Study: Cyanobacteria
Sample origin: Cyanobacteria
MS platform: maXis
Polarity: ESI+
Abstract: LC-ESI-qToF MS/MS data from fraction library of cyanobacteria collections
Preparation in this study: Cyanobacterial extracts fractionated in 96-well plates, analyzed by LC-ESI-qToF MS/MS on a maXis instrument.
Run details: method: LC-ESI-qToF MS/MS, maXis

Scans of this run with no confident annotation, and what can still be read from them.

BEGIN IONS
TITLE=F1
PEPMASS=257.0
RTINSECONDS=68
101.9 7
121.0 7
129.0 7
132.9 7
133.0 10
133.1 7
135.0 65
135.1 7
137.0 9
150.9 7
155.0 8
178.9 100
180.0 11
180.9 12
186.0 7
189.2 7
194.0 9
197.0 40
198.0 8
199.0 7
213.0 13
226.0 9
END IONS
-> Reads as inorganic or metal-containing ion. This scan alone may not settle the call. (p = 0.72)

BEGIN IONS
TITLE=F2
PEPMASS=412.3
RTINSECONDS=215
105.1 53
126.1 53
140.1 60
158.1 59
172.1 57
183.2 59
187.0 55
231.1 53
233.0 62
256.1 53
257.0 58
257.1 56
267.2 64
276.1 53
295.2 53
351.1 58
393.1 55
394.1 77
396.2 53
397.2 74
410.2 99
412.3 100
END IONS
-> Composition C26H38NO3+; not identified further. May be an in-source fragment.

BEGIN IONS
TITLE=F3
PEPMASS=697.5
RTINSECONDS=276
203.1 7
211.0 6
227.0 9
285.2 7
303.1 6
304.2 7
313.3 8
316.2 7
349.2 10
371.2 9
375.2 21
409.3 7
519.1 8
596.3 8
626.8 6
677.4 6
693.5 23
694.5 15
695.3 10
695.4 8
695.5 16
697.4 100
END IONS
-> Best ion formula, uncertain: C40H64NaO8+. What was isolated is the M+2 isotope of that ion.

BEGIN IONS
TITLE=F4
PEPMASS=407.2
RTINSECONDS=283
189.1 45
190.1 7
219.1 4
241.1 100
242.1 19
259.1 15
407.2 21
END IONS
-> C23H28NaO5+; most likely C23H28O5 as [M+Na]+. No structure assigned. (p = 0.79)

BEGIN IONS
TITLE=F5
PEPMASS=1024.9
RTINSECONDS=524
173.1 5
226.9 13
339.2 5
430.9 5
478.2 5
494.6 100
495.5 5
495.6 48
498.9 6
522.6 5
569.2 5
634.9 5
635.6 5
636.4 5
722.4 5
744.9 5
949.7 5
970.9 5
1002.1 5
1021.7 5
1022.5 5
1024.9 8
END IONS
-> Best ion formula, uncertain: C66H122NO6+. (p = 0.56)

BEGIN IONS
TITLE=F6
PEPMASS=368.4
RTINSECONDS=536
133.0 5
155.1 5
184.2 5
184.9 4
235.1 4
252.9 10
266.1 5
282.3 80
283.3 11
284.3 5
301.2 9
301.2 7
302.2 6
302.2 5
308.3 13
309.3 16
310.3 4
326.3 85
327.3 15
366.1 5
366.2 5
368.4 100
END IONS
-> Best ion formula, uncertain: C23H46NO2+. (p = 0.78)
